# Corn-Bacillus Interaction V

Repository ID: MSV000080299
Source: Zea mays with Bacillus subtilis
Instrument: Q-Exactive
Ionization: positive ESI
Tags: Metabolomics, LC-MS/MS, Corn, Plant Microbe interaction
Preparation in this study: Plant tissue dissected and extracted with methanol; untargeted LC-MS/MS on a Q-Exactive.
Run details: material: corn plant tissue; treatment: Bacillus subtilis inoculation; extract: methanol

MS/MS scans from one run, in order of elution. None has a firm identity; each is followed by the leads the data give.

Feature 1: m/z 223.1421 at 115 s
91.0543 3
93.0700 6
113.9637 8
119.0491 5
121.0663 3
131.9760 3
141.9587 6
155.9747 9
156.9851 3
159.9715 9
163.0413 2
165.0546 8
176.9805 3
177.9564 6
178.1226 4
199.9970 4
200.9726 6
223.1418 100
The ion is C10H20N2NaO2+. Another ion of the same compound would help confirm this.

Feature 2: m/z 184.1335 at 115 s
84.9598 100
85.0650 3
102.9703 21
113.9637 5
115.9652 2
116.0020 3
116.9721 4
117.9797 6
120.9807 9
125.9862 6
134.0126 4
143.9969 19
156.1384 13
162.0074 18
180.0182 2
The ion is C10H18NO2+. Another ion of the same compound would help confirm this. Some main peaks are unassigned, so the spectrum may be mixed.

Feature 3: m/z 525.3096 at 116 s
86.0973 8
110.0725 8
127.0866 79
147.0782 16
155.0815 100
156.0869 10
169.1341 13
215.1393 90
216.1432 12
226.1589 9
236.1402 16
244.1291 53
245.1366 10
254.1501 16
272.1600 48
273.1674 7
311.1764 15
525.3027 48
C29H41N4O5+; most likely C29H40N4O5 as [M+H]+. No structure assigned. A better scan would help confirm this. (p = 0.83).
Peak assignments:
  m/z 86.0973 C5H12N+
  m/z 127.0866 C6H11N2O+
  m/z 147.0782 C8H9N3+•
  m/z 155.0815 C7H11N2O2+
  m/z 169.1341 C9H17N2O+
  m/z 215.1393 C10H19N2O3+
  m/z 226.1589 C16H20N+
  m/z 236.1402 C12H18N3O2+
  m/z 244.1291 C10H18N3O4+
  m/z 254.1501 C12H20N3O3+
  m/z 272.1600 C12H22N3O4+
  m/z 311.1764 C19H23N2O2+
  m/z 525.3027 C29H41N4O5+ precursor
